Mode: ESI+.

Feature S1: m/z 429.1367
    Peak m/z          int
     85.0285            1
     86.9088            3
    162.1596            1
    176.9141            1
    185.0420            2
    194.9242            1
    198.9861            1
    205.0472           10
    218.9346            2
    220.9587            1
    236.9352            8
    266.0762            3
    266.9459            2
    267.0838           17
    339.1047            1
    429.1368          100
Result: Tentatively COc1cc(C(O)C(O)CO)cc(OC)c1OC1OC(CO)C(O)C(O)C1O or a related isomer (C17H26O11, [M+Na]+). Class: Organooxygen compounds. This scan alone may not settle the call. (p = 0.63). RT = 18 s.
Assigned peaks: m/z 85.0285 C4H5O2+ | m/z 185.0420 C6H10NaO5+ | m/z 205.0472 C9H10NaO4+ | m/z 266.0762 C11H15NaO6+• | m/z 267.0838 C11H16NaO6+ | m/z 339.1047 C14H20NaO8+ | m/z 429.1368 C17H26NaO11+ precursor
Structure candidates for C17H26O11 [M+Na]+, most likely first: COc1cc(C(O)C(O)CO)cc(OC)c1OC1OC(CO)C(O)C(O)C1O (63%) | something else (37%)

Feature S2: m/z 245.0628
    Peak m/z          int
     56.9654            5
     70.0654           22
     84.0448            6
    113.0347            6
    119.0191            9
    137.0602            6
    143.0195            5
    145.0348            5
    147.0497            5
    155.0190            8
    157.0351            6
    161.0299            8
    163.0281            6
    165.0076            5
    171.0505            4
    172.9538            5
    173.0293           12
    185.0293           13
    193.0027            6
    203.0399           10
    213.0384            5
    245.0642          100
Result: Small ions: 113.0347 C4H5N2O2+, 70.0654 C4H8N+. Often a marker: 70.0654 (proline immonium); isomers are possible. Formula: undetermined. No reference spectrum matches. RT = 21 s

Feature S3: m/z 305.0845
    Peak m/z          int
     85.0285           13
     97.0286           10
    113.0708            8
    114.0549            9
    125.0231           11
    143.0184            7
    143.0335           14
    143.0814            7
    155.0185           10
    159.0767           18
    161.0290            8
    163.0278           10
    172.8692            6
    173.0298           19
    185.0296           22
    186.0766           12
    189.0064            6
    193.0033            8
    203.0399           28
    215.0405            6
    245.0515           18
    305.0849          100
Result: Best ion formula, uncertain: C10H18NaO9+. This scan alone may not settle the call. (p = 0.79). RT = 22 s.
Assigned peaks: m/z 85.0285 C4H5O2+ | m/z 97.0286 C5H5O2+ | m/z 125.0231 C6H5O3+ | m/z 143.0184 C2H7O7+ | m/z 143.0335 C6H7O4+ | m/z 155.0185 C3H7O7+ | m/z 173.0298 C3H9O8+ | m/z 185.0296 C4H9O8+ | m/z 203.0399 C4H11O9+ | m/z 215.0405 C5H11O9+ | m/z 305.0849 C10H18NaO9+ precursor

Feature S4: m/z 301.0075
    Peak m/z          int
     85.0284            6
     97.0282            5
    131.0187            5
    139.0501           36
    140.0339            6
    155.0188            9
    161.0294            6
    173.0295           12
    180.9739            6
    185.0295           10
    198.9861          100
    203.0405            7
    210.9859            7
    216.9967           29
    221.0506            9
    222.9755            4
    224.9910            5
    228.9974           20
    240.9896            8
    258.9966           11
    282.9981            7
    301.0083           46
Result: Mass differences fit C2H2O to 258.9966. Small ions: 97.0282 C5H5O2+, 85.0284 C4H5O2+. Formula: undetermined. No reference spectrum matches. RT = 22 s

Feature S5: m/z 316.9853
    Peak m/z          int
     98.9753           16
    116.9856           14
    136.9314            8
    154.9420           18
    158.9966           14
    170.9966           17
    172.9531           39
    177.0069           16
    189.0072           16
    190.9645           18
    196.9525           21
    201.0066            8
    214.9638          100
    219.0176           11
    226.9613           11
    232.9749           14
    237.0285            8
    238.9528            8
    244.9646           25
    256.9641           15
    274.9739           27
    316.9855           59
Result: Reads as inorganic or metal-containing ion. (p = 0.80). RT = 23 s

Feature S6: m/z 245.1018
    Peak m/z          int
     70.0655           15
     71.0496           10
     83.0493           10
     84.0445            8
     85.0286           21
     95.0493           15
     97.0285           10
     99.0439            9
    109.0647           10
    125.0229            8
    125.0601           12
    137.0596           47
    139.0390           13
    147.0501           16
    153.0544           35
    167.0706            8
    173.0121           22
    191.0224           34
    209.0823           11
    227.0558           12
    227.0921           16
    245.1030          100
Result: Mass differences fit H2O to 227.0921, C6H10O4 to 99.0439, C6H10O5 to 83.0493. Small ions: 167.0706 C9H11O3+, 153.0544 C8H9O3+, 139.0390 C7H7O3+, 125.0601 C7H9O2+, 125.0229 C6H5O3+, 109.0647 C7H9O+, 99.0439 C5H7O2+, 97.0285 C5H5O2+, 95.0493 C6H7O+, 85.0286 C4H5O2+, 84.0445 C4H6NO+, 83.0493 C5H7O+, 71.0496 C4H7O+, 70.0655 C4H8N+. Often a marker: 84.0445 (glutamate or glutamine fragment), 70.0655 (proline immonium); isomers are possible. Formula: undetermined. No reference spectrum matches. RT = 25 s

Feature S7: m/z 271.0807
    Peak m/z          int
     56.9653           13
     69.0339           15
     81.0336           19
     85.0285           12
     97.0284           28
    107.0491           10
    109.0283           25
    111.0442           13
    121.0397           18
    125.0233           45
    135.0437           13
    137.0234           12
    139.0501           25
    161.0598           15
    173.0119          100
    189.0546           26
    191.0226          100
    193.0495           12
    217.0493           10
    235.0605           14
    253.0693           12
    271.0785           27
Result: Best ion formula, uncertain: C12H15O7+. Another ion of the same compound would help confirm this. RT = 25 s

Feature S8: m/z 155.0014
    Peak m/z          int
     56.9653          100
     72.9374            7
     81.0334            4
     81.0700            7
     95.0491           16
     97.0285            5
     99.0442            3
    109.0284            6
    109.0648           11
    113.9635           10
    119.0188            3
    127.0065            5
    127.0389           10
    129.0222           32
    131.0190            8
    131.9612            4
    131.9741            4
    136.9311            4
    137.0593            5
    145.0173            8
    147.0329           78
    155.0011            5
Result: Reads as calcium adduct ion (CaC5H7O3+). (p = 0.52). RT = 25 s

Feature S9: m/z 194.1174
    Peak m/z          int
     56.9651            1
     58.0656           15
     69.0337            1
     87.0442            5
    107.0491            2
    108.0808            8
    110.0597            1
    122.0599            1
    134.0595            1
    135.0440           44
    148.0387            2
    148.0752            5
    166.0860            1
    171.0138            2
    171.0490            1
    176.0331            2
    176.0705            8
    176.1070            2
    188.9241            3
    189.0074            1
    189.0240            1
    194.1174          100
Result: C11H16NO2+; most likely C11H15NO2 as [M+H]+. No structure assigned. This scan alone may not settle the call. (p = 0.77). RT = 26 s.
Assigned peaks: m/z 58.0656 C3H8N+ | m/z 87.0442 C4H7O2+ | m/z 108.0808 C7H10N+ | m/z 135.0440 C8H7O2+ | m/z 148.0752 C9H10NO+ | m/z 176.1070 C11H14NO+ | m/z 194.1174 C11H16NO2+ precursor

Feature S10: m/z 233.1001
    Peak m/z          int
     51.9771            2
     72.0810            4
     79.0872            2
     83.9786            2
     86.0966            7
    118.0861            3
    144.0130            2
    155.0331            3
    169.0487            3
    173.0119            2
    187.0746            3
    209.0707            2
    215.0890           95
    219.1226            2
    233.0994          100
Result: Best ion formula, uncertain: C8H18NaO6+. This scan alone may not settle the call. (p = 0.81). RT = 26 s.
Assigned peaks: m/z 215.0890 C8H16NaO5+ | m/z 233.0994 C8H18NaO6+ precursor

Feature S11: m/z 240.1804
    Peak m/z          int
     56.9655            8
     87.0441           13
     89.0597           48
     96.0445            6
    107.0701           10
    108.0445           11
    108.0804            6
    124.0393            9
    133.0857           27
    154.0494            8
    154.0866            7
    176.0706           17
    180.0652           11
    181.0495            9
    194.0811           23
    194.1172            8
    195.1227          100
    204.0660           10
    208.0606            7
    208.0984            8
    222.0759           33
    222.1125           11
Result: C10H26NO5+; most likely C10H22O5 as [M+NH4]+. No structure assigned. Class: Organooxygen compounds. This scan alone may not settle the call. (p = 0.88). RT = 28 s.
Assigned peaks: m/z 87.0441 C4H7O2+ | m/z 89.0597 C4H9O2+ | m/z 107.0701 C4H11O3+ | m/z 195.1227 C8H19O5+
Structure candidates for C10H22O5 [M+NH4]+, most likely first: 3,6,9,12-Tetraoxatetradecan-1-ol, CCOCCOCCOCCOCCO (39%) | something else (61%)

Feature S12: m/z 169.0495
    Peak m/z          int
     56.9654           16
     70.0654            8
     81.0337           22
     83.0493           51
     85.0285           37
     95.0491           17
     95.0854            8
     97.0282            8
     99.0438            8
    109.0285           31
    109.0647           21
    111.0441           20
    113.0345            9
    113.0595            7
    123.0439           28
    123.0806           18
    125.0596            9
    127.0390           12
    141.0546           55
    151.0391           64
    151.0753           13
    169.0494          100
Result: Possibly a dimer of the ion at 85.0285. Mass differences fit H2O to 151.0391, CO to 141.0546, C2H4O2 to 109.0285, C3H2O3 to 83.0493. Small ions: 141.0546 C7H9O3+, 127.0390 C6H7O3+, 125.0596 C7H9O2+, 123.0439 C7H7O2+, 113.0595 C6H9O2+, 113.0345 C4H5N2O2+, 111.0441 C6H7O2+, 109.0647 C7H9O+, 109.0285 C6H5O2+, 99.0438 C5H7O2+, 97.0282 C5H5O2+, 95.0491 C6H7O+, 85.0285 C4H5O2+, 83.0493 C5H7O+, 81.0337 C5H5O+. Formula: undetermined. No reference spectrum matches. RT = 29 s

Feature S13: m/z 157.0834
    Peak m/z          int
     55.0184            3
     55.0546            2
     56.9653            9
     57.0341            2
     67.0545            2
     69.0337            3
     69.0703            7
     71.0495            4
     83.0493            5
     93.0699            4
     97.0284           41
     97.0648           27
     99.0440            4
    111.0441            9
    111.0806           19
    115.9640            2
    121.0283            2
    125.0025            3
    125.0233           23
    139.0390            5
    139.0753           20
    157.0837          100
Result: Best ion formula, uncertain: C6H14NaO3+. The call may need more than this one scan. RT = 29 s

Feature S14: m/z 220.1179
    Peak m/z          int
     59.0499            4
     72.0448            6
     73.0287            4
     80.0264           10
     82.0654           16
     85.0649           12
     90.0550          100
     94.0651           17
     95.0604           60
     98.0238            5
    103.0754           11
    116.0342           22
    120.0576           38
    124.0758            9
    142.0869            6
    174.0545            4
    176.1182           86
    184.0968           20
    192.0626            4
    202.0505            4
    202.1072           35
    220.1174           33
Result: [M+H]+ of C9H17NO5, probably pantothenic acid, CC(C)(CO)C(O)C(=O)NCCC(=O)O. (p = 0.90). RT = 30 s.
Assigned peaks: m/z 72.0448 C3H6NO+ | m/z 80.0264 C5H4O+• | m/z 82.0654 C5H8N+ | m/z 85.0649 C5H9O+ | m/z 90.0550 C3H8NO2+ | m/z 94.0651 C6H8N+ | m/z 98.0238 C4H4NO2+ | m/z 103.0754 C5H11O2+ (*C(O)C(C)(C)CO) | m/z 116.0342 C4H6NO3+ (*C(=O)NCCC(=O)O) | m/z 120.0576 C8H8O+• | m/z 124.0758 C7H10NO+ | m/z 142.0869 C7H12NO2+ | m/z 184.0968 C9H14NO3+ | m/z 202.1072 C9H16NO4+ | m/z 220.1174 C9H18NO5+ precursor
Structure candidates for C9H17NO5 [M+H]+, most likely first: pantothenic acid, CC(C)(CO)C(O)C(=O)NCCC(=O)O (90%) | something else (10%)

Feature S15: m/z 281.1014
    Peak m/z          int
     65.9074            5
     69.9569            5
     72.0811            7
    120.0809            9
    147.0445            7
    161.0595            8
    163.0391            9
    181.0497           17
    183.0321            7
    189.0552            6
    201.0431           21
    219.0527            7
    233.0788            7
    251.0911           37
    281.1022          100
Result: Mass differences fit CH2O to 251.0911. Small ions: 120.0809 C8H10N+, 72.0811 C4H10N+. Often a marker: 120.0809 (phenylalanine immonium); isomers are possible. Formula: undetermined. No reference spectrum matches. RT = 30 s

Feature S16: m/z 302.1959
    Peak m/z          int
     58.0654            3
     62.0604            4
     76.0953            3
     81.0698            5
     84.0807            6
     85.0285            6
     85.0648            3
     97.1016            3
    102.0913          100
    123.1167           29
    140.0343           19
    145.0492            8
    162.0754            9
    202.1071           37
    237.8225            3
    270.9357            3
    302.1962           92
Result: Tentatively CC1(C)CC(OC(=O)CCC(=O)O)CC(C)(C)N1CCO or a related isomer (C15H27NO5, [M+H]+). (p = 0.50). RT = 31 s.
Assigned peaks: m/z 62.0604 C2H8NO+ | m/z 81.0698 C6H9+ | m/z 84.0807 C5H10N+ | m/z 85.0285 C4H5O2+ | m/z 102.0913 C5H12NO+ | m/z 123.1167 C9H15+ | m/z 140.0343 C6H6NO3+ | m/z 145.0492 C6H9O4+ | m/z 162.0754 C6H12NO4+ | m/z 202.1071 C9H16NO4+ | m/z 302.1962 C15H28NO5+ precursor
Structure candidates for C15H27NO5 [M+H]+, most likely first: CC1(C)CC(O)CC(C)(C)N1CCOC(=O)CCC(=O)O (30%) | CC1(C)CC(OC(=O)CCC(=O)O)CC(C)(C)N1CCO (30%) | something else (40%)

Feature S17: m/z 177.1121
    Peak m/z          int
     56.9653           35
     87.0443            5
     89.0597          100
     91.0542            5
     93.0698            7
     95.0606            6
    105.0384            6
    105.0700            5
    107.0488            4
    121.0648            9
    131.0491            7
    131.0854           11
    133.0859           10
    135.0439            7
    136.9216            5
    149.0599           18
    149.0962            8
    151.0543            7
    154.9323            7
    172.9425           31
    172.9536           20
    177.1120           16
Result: Composition C8H17O4+; not identified further. RT = 31 s

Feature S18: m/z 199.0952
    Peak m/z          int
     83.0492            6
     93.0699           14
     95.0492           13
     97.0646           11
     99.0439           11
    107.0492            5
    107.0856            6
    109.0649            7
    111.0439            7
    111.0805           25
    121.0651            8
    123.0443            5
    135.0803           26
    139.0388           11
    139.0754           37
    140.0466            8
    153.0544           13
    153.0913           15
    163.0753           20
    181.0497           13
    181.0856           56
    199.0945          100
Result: Mass differences fit H2O to 181.0856, 2 H2O to 163.0753, C2H4O2 to 139.0754, CH2O2 + H2O to 135.0803. Small ions: 153.0913 C9H13O2+, 153.0544 C8H9O3+, 139.0754 C8H11O2+, 139.0388 C7H7O3+, 135.0803 C9H11O+, 123.0443 C7H7O2+, 121.0651 C8H9O+, 111.0805 C7H11O+, 111.0439 C6H7O2+, 109.0649 C7H9O+, 107.0856 C8H11+, 107.0492 C7H7O+, 99.0439 C5H7O2+, 97.0646 C6H9O+, 95.0492 C6H7O+, 93.0699 C7H9+, 83.0492 C5H7O+. Formula: undetermined. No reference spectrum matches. RT = 31 s

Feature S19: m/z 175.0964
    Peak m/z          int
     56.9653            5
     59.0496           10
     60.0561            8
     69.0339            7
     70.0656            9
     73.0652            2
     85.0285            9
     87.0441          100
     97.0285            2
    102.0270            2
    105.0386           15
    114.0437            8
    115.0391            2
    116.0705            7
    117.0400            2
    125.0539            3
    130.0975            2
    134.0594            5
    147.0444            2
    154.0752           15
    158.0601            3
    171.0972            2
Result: C8H15O4+; most likely C8H14O4 as [M+H]+. No structure assigned. (p = 0.85). RT = 32 s.
Assigned peaks: m/z 59.0496 C3H7O+ | m/z 69.0339 C4H5O+ | m/z 85.0285 C4H5O2+ | m/z 87.0441 C4H7O2+

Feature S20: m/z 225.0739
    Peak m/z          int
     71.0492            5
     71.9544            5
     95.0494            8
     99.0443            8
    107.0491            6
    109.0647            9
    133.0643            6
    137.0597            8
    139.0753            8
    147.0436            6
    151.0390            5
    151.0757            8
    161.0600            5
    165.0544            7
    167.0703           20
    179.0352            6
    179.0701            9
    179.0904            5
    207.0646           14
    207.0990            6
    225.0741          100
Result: Best ion formula, uncertain: C9H14NaO5+. Another ion of the same compound would help confirm this. (p = 0.73). RT = 33 s.
Assigned peaks: m/z 71.0492 C4H7O+ | m/z 95.0494 C6H7O+ | m/z 99.0443 C5H7O2+ | m/z 107.0491 C7H7O+ | m/z 109.0647 C7H9O+ | m/z 133.0643 C9H9O+ | m/z 137.0597 C8H9O2+ | m/z 139.0753 C8H11O2+ | m/z 147.0436 C9H7O2+ | m/z 151.0390 C8H7O3+ | m/z 151.0757 C9H11O2+ | m/z 165.0544 C9H9O3+ | m/z 167.0703 C9H11O3+ | m/z 225.0741 C9H14NaO5+ precursor

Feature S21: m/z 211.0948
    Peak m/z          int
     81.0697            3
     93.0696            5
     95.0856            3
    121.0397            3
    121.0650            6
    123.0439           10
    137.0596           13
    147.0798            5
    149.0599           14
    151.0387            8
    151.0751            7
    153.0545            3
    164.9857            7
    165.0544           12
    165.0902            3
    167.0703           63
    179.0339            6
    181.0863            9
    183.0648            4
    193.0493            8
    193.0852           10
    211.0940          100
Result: Mass differences fit H2O to 193.0852. Small ions: 167.0703 C9H11O3+, 123.0439 C7H7O2+, 121.0650 C8H9O+, 93.0696 C7H9+, 81.0697 C6H9+. Formula: undetermined. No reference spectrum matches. RT = 34 s

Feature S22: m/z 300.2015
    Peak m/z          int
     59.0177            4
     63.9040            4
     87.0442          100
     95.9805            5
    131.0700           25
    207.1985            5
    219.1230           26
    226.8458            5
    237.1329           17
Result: [M+NH4]+ of C12H26O7; best candidate, uncertain: Hexaethylene glycol, OCCOCCOCCOCCOCCOCCO. (p = 0.60). RT = 34 s.
Assigned peaks: m/z 87.0442 C4H7O2+ | m/z 131.0700 C6H11O3+ | m/z 219.1230 C10H19O5+ | m/z 237.1329 C10H21O6+
Structure candidates for C12H26O7 [M+NH4]+, most likely first: Hexaethylene glycol, OCCOCCOCCOCCOCCOCCO (60%) | something else (40%)

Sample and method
Organism or sample type: Homo sapiens
MS platform: Q Exactive
Preparation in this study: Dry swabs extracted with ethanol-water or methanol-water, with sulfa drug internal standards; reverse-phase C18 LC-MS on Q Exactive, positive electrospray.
Clinical group: Staphylococcus aureus device infection
Material: nasal cavity swab
Time: day 32
Treatment: bacteriophage therapy with antibiotics
Extract: ethanol-water (1:1)
Method: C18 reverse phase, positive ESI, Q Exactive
Project: Bacteriophage
MassIVE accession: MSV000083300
